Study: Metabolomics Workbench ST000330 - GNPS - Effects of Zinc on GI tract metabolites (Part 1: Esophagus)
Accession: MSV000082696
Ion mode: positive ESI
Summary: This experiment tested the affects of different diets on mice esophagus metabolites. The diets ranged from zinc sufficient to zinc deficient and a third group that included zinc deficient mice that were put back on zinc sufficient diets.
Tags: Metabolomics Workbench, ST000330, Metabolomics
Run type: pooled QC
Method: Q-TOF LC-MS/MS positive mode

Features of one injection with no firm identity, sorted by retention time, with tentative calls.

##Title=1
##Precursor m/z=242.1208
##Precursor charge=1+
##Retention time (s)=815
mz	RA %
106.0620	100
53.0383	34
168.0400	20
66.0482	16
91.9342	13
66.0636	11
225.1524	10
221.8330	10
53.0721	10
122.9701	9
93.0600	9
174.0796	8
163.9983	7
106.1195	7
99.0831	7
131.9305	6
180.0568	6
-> Ion formula probably C12H20NO2S+. A better scan would help confirm this. Much of the strong signal is not assigned to this ion.

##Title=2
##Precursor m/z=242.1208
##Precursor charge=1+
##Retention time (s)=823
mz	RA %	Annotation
106.0648	100	C7H8N+
94.0657	32
79.0548	16
78.0319	15
74.8758	13
188.8228	13
106.0939	12
80.0419	9
90.0461	9
178.0501	9
144.0892	8
183.0837	8	C10H15OS+ loss of C2H5NO
188.9516	8
50.9023	7
67.0445	6
225.7573	6
-> Ion formula probably C12H20NO2S+. Estimated probability 0.76.

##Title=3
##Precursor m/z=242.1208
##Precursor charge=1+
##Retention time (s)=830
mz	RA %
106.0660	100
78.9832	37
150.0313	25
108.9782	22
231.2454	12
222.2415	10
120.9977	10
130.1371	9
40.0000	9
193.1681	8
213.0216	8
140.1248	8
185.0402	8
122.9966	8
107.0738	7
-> Ion formula probably C12H20NO2S+. A better scan would help confirm this. Much of the strong signal is not assigned to this ion.
